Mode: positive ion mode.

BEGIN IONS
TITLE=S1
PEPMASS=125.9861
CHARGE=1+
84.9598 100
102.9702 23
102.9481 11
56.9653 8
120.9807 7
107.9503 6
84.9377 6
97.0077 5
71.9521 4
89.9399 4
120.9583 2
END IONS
Likely inorganic or metal-containing ion. Estimated probability 0.80. tR 0.1 min.

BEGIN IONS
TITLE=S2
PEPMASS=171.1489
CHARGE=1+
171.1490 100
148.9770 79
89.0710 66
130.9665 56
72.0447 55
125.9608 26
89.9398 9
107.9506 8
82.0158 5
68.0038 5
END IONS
Ion formula probably C9H19N2O+. tR 0.1 min.

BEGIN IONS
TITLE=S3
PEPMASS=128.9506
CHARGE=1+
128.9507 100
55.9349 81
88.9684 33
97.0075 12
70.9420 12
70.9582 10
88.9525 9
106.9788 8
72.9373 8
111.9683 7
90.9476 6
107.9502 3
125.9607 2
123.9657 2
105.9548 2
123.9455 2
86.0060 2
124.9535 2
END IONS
Likely inorganic or metal-containing ion. Estimated probability 0.80. tR 0.1 min.

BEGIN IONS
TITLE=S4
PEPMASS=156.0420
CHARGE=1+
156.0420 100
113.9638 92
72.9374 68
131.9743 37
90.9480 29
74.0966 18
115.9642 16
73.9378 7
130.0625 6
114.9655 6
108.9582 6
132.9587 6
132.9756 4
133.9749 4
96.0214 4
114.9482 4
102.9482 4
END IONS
Likely inorganic or metal-containing ion. This scan alone may not settle the call. Estimated probability 0.78. tR 0.2 min.

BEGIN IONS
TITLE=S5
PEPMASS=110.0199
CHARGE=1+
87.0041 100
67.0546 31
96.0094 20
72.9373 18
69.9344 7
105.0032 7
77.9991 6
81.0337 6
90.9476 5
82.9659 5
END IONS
Probably not a sample metabolite as such: magnesium adduct ion, MgC2H4N3O+. This scan alone may not settle the call. Estimated probability 0.90. tR 0.2 min.

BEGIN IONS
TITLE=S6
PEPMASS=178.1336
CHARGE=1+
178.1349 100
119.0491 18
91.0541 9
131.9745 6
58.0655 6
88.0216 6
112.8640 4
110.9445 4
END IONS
Ion formula probably C10H16N3+. The call may need more than this one scan. tR 0.2 min.

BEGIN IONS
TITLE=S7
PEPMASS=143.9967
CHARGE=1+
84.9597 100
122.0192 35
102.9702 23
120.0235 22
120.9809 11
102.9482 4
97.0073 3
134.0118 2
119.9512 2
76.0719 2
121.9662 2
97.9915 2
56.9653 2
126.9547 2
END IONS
Likely inorganic or metal-containing ion. This scan alone may not settle the call. Estimated probability 0.78. tR 0.2 min.

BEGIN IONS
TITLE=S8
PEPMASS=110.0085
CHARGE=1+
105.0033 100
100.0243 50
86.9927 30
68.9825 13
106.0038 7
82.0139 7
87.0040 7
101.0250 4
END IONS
Probably not a sample metabolite as such: magnesium adduct ion, MgC3H4NO2+. Estimated probability 0.96. tR 0.2 min.

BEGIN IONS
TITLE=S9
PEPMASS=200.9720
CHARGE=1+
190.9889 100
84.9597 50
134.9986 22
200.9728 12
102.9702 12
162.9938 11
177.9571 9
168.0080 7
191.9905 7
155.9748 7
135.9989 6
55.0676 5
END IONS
Probably not a sample metabolite as such: calcium adduct ion, CaC8H3NO3+. Estimated probability 0.93. tR 0.2 min.

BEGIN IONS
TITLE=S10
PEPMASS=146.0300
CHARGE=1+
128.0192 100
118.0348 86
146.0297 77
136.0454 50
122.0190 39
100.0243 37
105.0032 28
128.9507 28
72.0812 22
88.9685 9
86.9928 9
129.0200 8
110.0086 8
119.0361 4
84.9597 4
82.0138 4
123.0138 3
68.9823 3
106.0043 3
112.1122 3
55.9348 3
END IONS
Probably not a sample metabolite as such: magnesium adduct ion, MgC3H8NO4+. Estimated probability 0.95. tR 0.2 min.

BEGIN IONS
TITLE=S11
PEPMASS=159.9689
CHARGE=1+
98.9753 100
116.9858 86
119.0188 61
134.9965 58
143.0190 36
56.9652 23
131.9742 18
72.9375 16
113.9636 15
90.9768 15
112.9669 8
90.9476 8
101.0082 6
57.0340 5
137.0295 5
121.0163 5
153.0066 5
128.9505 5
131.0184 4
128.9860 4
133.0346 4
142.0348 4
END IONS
Probably not a sample metabolite as such: iron adduct ion, FeC3H6NO3+. This scan alone may not settle the call. Estimated probability 0.95. tR 0.2 min.

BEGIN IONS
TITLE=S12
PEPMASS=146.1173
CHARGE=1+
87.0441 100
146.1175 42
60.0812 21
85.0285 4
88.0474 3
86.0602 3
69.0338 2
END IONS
Tentatively Deoxycarnitine, C[N+](C)(C)CCCC(=O)O (C7H16NO2, [M]+). Estimated probability 0.61. tR 0.3 min.
Structure candidates for C7H16NO2 [M]+, most likely first: Deoxycarnitine, C[N+](C)(C)CCCC(=O)O 0.61; Acetylcholine, CC(=O)OCC[N+](C)(C)C 0.10; other 0.29
Peaks: 60.0812 C3H10N+; 87.0441 C4H7O2+; 146.1175 C7H16NO2+ (precursor)

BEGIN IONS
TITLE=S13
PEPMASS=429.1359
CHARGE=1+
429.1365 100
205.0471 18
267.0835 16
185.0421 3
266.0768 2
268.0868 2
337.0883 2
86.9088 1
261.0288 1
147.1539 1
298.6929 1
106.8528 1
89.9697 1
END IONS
C17H26NaO11+; most likely C17H26O11 as [M+Na]+. No structure assigned. Estimated probability 0.76. tR 0.3 min.
Structure candidates for C17H26O11 [M+Na]+, most likely first: COc1cc(C(O)C(O)CO)cc(OC)c1OC1OC(CO)C(O)C(O)C1O 0.48; other 0.52
Peaks: 185.0421 C6H10NaO5+; 205.0471 C9H10NaO4+; 267.0835 C11H16NaO6+; 337.0883 C14H18NaO8+; 429.1365 C17H26NaO11+ (precursor)

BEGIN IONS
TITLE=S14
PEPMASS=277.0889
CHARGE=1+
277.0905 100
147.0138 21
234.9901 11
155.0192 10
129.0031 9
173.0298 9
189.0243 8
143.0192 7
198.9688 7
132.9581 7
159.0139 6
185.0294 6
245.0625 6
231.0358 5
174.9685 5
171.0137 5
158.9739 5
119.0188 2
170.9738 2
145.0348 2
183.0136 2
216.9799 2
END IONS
Precursor loses CH4O to 245.0625. tR 0.3 min.

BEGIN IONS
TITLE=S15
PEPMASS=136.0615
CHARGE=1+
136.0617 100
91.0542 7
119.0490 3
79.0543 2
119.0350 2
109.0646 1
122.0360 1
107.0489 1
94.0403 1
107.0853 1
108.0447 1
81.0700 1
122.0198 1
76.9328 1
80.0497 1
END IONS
Ion formula probably C5H6N5+. tR 0.4 min.

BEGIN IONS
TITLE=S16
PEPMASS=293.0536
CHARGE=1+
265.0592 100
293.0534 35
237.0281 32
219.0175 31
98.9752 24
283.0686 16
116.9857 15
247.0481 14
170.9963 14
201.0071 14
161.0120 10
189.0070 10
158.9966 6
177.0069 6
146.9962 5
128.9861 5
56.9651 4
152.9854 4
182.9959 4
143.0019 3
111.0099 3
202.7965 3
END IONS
Probably not a sample metabolite as such: calcium adduct ion, CaC9H17O8+. Estimated probability 0.96. tR 0.4 min.

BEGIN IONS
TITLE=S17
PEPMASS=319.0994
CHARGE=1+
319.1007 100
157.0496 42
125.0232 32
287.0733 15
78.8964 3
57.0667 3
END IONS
Precursor loses CH4O to 287.0733. Small ions: 157.0496 C7H9O4+, 125.0232 C6H5O3+. Candidate ion formulas, none certain: C17H19O4S+ (score 0.47, explains 82%); C11H20NaO9+ (score 0.41, explains 82%). tR 0.4 min.

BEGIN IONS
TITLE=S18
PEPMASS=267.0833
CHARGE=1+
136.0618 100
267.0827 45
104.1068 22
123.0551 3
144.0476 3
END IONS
Composition C11H16NaO6+; not identified further. Another ion of the same compound would help confirm this. Some main peaks are unassigned, so the spectrum may be mixed. tR 0.4 min.

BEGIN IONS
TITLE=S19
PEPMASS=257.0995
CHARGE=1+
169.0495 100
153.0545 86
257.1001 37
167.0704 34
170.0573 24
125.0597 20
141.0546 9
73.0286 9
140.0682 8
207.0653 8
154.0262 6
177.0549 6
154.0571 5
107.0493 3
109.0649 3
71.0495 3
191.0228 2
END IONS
Small ions: 73.0286 C3H5O2+. Candidate ion formulas, none certain: C10H18NaO6+ (score 0.10, explains 83%). tR 0.5 min.

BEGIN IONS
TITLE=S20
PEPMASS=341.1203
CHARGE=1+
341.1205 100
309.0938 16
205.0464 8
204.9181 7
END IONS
Ion formula probably C14H22NaO8+. Estimated probability 0.77. tR 0.5 min.
Structure candidates for C14H22O8 [M+Na]+, most likely first: tetramethyl 2-propan-2-ylpropane-1,1,3,3-tetracarboxylate, COC(=O)C(C(=O)OC)C(C(C)C)C(C(=O)OC)C(=O)OC 0.14; other 0.86
Peaks: 205.0464 C9H10NaO4+; 309.0938 C13H18NaO7+; 341.1205 C14H22NaO8+ (precursor)

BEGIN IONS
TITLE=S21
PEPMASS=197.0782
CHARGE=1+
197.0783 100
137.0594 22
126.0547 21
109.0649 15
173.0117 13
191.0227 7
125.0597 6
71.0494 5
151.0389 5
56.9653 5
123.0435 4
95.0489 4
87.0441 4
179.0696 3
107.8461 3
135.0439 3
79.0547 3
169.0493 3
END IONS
Composition C8H14NaO4+; not identified further. Another ion of the same compound would help confirm this. tR 0.5 min.

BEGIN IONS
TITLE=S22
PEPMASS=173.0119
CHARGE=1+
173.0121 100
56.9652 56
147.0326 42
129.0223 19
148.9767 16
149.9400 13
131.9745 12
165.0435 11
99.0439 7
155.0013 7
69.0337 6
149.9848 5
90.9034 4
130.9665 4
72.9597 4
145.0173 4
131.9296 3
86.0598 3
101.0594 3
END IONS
Probably not a sample metabolite as such: calcium adduct ion, CaC5H9O4+. Estimated probability 0.51. tR 0.5 min.

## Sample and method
Organism or sample type: Homo sapiens
Mass spectrometer: Q Exactive
Sample metadata: extract: ethanol-water (9:1); time: visit 2; method: C18 reverse phase, positive mode, Q Exactive; material: stool; treatment: sleep restriction/sleep loss
Title: ONR Primary - Stool
Tags: metabolomics, GNPS, Humans, Sleep
